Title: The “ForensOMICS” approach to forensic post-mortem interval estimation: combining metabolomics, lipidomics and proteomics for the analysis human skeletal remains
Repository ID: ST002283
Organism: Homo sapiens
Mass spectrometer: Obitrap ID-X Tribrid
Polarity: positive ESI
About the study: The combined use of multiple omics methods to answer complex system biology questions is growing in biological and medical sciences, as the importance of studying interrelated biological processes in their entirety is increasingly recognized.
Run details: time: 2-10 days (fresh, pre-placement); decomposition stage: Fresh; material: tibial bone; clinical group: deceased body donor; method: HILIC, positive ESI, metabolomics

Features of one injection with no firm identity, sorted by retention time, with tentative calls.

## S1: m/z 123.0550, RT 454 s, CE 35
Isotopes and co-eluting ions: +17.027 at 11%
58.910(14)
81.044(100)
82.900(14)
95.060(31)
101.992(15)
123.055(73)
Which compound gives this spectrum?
[M+H]+ of C6H6N2O; best candidate, uncertain: 2-Acetylpyrazine, CC(=O)c1cnccn1. Estimated probability 0.57.
Candidates, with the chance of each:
  2-Acetylpyrazine, CC(=O)c1cnccn1 as [M+H]+: 57%
  1-pyrazin-2-ylethenol, C=C(O)c1cnccn1 as [M+H]+: 11%
  imidazole propionate, O=C(O)CCc1c[nH]cn1 as [M+H-H2O]+: 4%
  not listed: 28%

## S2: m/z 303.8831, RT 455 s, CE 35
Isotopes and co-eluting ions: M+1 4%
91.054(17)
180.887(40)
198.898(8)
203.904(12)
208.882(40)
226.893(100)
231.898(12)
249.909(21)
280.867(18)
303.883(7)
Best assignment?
Reads as inorganic or metal-containing ion. Estimated probability 0.80.

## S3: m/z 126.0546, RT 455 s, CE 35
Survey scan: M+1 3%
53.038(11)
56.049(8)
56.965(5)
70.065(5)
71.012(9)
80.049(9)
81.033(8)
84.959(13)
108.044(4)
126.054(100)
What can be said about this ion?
Likely formula C6H7NO2 ([M+H]+, ion C6H8NO2+). Estimated probability 0.78.
Candidates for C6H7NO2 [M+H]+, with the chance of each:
  7-methyl-4H-1,4-oxazepin-5-one, CC1=CC(=O)NC=CO1: 9%
  2-methyl-4H-1,4-oxazepin-5-one, CC1=CNC(=O)C=CO1: 6%
  Cc1occc(=O)c1N (in silico): 4%
  2-methyl-1,4-oxazepin-6-ol, CC1=CN=CC(O)=CO1: 3%
  Cc1c(N)occc1=O (in silico): 3%
  not listed: 75%

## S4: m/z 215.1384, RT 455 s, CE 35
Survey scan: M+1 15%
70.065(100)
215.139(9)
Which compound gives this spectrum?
Best ion formula, uncertain: C10H19N2O3+. Estimated probability 0.62.
Candidates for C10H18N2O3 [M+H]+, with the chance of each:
  H-Pro-Val-OH, CC(C)C(NC(=O)C1CCCN1)C(=O)O: 14%
  not listed: 86%

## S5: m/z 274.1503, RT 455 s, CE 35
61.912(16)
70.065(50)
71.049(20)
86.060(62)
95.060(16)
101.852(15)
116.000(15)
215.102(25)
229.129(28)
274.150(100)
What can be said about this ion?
Peaks explained: 229.129 C9H17N4O3+, 215.102 C9H15N2O4+, 95.060 C5H7N2+, 86.060 C4H8NO+, 71.049 C4H7O+, 70.065 C4H8N+. Likely formula C10H19N5O4 ([M+H]+, ion C10H20N5O4+). Estimated probability 0.86.

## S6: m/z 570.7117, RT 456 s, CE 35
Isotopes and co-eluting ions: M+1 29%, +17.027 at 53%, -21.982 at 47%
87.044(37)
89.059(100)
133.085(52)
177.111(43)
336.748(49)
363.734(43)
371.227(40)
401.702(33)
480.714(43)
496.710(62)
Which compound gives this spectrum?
Reads as inorganic or metal-containing ion. A better scan would help confirm this. Estimated probability 0.78.

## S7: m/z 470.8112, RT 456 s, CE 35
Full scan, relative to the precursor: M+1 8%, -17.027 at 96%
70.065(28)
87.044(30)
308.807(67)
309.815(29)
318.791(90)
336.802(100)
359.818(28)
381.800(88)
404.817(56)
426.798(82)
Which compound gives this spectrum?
Reads as inorganic or metal-containing ion. Estimated probability 0.80.

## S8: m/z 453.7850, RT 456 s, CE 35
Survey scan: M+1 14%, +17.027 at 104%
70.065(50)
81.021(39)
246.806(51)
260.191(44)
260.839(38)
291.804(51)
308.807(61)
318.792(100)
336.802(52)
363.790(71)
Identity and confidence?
Reads as inorganic or metal-containing ion. Estimated probability 0.65.

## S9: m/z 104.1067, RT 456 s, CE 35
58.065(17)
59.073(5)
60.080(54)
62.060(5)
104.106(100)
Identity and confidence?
[M]+ of C5H14NO; best candidate, uncertain: Choline, C[N+](C)(C)CCO. Estimated probability 0.58.
Candidates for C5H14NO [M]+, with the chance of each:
  Choline, C[N+](C)(C)CCO: 58%
  not listed: 42%

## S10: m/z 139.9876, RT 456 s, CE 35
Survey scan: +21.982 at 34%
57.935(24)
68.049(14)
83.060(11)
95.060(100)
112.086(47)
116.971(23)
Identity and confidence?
Reads as inorganic or metal-containing ion. A better scan would help confirm this. Estimated probability 0.78.

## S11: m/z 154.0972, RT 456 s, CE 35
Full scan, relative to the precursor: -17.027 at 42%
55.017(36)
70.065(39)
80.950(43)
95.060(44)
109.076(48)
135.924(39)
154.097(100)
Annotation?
Likely formula C7H11N3O ([M+H]+, ion C7H12N3O+). Estimated probability 0.87.
Candidates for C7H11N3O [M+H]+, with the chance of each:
  N=C1NC(=O)CC2CCCN12: 12%
  1-oxido-1,2,3,5,8,8a-hexahydropyrido[2,3-b]pyrazin-1-ium, [O-][NH+]1CCN=C2NC=CCC21: 5%
  1-amino-6,7,8,8a-tetrahydro-3H-pyrrolo[1,2-a]pyrazin-4-one, NC1=NCC(=O)N2CCCC12: 4%
  not listed: 79%

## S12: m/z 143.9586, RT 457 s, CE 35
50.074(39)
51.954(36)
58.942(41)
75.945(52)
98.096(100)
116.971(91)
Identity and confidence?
Reads as inorganic or metal-containing ion. Estimated probability 0.80.

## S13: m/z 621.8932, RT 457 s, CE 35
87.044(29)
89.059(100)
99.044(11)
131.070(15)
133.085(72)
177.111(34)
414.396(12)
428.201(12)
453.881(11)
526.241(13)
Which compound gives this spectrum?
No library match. No confident formula. The spectrum may be mixed.

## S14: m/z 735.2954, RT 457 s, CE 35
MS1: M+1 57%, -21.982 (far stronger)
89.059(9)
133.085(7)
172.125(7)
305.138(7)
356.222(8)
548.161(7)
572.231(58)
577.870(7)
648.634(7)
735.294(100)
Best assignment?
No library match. No confident formula.

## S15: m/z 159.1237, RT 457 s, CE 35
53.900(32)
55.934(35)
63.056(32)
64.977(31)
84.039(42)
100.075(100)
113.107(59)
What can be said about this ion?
Best ion formula, uncertain: C6H15N4O+. The spectrum may be mixed.

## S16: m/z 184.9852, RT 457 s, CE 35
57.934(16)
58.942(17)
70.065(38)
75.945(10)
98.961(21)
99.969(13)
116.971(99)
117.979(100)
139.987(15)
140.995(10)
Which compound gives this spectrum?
Reads as inorganic or metal-containing ion. Estimated probability 0.80.

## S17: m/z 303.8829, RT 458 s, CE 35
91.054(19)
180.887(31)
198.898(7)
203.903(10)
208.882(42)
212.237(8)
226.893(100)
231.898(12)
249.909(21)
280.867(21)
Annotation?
Reads as inorganic or metal-containing ion. Estimated probability 0.80.

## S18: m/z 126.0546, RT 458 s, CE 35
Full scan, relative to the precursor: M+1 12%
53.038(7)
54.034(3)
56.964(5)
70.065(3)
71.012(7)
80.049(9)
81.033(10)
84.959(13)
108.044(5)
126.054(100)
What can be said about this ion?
Likely formula C6H7NO2 ([M+H]+, ion C6H8NO2+). Estimated probability 0.78.
Candidates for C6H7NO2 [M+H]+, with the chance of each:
  7-methyl-4H-1,4-oxazepin-5-one, CC1=CC(=O)NC=CO1: 9%
  2-methyl-4H-1,4-oxazepin-5-one, CC1=CNC(=O)C=CO1: 6%
  Cc1occc(=O)c1N (in silico): 4%
  2-methyl-1,4-oxazepin-6-ol, CC1=CN=CC(O)=CO1: 3%
  Cc1c(N)occc1=O (in silico): 3%
  not listed: 75%

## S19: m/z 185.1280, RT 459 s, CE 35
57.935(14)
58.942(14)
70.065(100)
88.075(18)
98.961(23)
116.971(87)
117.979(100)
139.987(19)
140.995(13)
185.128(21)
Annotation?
Fragments: 88.075 C4H10NO+, 70.065 C4H8N+. Likely formula C9H16N2O2 ([M+H]+, ion C9H17N2O2+). Some main peaks are unassigned, so the spectrum may be mixed. The spectrum may be mixed.

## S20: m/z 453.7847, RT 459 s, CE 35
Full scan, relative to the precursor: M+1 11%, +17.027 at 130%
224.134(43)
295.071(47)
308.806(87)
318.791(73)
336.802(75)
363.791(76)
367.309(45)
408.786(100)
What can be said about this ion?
Reads as inorganic or metal-containing ion. Estimated probability 0.80.

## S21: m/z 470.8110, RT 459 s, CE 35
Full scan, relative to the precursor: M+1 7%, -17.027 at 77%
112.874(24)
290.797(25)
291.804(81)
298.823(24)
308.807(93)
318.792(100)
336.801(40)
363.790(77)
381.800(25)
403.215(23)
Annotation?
Reads as inorganic or metal-containing ion. Estimated probability 0.65.

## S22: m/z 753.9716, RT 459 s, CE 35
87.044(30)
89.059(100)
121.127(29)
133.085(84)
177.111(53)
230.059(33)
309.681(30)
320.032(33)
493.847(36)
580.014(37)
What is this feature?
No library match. No confident formula. The spectrum may be mixed.

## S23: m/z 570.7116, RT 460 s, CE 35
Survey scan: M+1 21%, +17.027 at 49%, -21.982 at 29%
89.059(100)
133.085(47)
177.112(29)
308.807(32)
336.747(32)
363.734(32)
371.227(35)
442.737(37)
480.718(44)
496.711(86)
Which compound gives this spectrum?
Reads as inorganic or metal-containing ion. A better scan would help confirm this. Estimated probability 0.78.

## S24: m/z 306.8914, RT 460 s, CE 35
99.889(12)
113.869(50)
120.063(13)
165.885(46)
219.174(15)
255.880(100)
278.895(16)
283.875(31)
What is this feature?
Reads as inorganic or metal-containing ion. Estimated probability 0.80.

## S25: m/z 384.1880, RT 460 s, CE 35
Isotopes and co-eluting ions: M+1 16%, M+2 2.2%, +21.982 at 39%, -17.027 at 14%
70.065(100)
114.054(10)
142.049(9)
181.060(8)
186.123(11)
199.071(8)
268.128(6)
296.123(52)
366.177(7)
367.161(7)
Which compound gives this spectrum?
Peaks explained: 296.123 C13H18N3O5+, 186.123 C8H16N3O2+, 70.065 C4H8N+. Likely formula C16H25N5O6 ([M+H]+, ion C16H26N5O6+). Estimated probability 0.82.
Candidates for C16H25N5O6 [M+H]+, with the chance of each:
  CC(NC(=O)C1CCCN1C(=O)CNC(=O)C1CC(O)CN1C=O)C(N)=O (in silico): 19%
  not listed: 81%

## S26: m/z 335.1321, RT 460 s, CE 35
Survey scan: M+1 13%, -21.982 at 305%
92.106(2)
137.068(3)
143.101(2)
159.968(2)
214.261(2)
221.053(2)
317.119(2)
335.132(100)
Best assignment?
Ion formula C13H20N4NaO5+; adduct and structure open. A better scan would help confirm this.

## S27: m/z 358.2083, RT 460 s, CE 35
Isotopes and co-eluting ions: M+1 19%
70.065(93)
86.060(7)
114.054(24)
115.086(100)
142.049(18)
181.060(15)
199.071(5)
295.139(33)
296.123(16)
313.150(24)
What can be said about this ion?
Best ion formula, uncertain: C15H28N5O5+. A better scan would help confirm this. Estimated probability 0.69.

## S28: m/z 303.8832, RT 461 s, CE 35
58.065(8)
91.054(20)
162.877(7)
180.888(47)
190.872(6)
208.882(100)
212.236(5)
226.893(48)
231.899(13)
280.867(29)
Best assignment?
Reads as inorganic or metal-containing ion. Estimated probability 0.80.

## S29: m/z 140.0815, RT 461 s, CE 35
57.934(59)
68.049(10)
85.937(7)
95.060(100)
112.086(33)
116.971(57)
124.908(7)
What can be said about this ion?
Likely formula C6H9N3O ([M+H]+, ion C6H10N3O+). Estimated probability 0.76. The spectrum may be mixed.
Candidates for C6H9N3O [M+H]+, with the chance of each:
  N-[2-(1H-imidazol-5-yl)ethyl]formamide, O=CNCCc1cnc[nH]1: 35%
  not listed: 65%

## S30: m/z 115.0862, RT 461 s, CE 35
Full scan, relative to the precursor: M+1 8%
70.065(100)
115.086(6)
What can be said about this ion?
Likely formula C5H10N2O ([M+H]+, ion C5H11N2O+). A better scan would help confirm this. Estimated probability 0.70.
Candidates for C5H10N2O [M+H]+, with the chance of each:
  prolinamide, NC(=O)C1CCCN1: 24%
  3-aminopiperidin-2-one, NC1CCCNC1=O: 3%
  not listed: 73%

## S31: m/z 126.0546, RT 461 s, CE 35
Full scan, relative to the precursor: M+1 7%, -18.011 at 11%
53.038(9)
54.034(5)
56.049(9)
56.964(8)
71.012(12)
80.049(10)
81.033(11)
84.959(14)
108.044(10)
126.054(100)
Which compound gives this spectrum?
Likely formula C6H7NO2 ([M+H]+, ion C6H8NO2+). Estimated probability 0.79.
Candidates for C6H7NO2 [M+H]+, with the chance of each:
  7-methyl-4H-1,4-oxazepin-5-one, CC1=CC(=O)NC=CO1: 9%
  2-methyl-4H-1,4-oxazepin-5-one, CC1=CNC(=O)C=CO1: 6%
  Cc1occc(=O)c1N (in silico): 4%
  2-methyl-1,4-oxazepin-6-ol, CC1=CN=CC(O)=CO1: 3%
  Cc1c(N)occc1=O (in silico): 3%
  not listed: 75%

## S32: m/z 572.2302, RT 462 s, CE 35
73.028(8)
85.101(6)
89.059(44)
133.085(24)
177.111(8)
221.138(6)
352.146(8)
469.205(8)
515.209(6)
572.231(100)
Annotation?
Likely formula C25H35N5O9 ([M+Na]+, ion C25H35N5NaO9+). A better scan would help confirm this. Estimated probability 0.84. The spectrum may be mixed.

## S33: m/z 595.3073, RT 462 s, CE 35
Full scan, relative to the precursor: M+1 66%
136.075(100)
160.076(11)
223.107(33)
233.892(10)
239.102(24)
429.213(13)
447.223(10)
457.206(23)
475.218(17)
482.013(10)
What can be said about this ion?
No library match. No confident formula.

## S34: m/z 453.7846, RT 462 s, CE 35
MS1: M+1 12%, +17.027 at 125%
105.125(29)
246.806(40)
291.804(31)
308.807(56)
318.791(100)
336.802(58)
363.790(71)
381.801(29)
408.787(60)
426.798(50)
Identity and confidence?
Reads as inorganic or metal-containing ion. A better scan would help confirm this. Estimated probability 0.78.
